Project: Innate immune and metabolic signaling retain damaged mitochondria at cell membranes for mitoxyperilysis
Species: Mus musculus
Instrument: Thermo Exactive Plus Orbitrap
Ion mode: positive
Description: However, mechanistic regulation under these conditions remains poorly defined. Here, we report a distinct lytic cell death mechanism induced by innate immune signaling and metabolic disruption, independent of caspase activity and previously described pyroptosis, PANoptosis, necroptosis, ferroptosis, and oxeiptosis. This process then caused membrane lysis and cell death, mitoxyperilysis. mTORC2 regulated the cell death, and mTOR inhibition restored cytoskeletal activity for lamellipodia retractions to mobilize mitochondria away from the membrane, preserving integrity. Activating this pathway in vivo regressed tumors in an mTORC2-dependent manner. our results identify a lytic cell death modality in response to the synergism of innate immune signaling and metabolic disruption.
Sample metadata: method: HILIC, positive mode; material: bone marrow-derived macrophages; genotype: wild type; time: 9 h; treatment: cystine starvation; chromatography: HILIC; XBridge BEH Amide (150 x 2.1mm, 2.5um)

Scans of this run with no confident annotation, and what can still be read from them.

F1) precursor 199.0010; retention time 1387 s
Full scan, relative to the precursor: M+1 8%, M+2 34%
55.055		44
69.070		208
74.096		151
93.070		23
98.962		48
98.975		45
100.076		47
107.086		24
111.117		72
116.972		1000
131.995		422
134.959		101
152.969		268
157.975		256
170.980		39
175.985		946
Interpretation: Likely inorganic or metal-containing ion.

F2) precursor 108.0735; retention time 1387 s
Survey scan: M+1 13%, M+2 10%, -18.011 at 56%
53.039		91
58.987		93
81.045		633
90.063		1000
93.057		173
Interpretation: Tentative composition C4H11O3+. The selected precursor is its M+1 isotope peak.

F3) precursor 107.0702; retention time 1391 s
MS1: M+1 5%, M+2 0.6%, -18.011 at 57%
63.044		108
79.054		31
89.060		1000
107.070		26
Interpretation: Likely Diethylene glycol, OCCOCCO (C4H10O3, [M+H]+). Class: Organooxygen compounds.
Peaks: 107.070 = C4H11O3+ precursor | 89.060 = C4H9O2+ (H2O lost) | 63.044 = C2H7O2+ (C2H4O lost)
Possible structures for C4H10O3 [M+H]+ (probability): 0.71 Diethylene glycol, OCCOCCO | 0.29 none of these
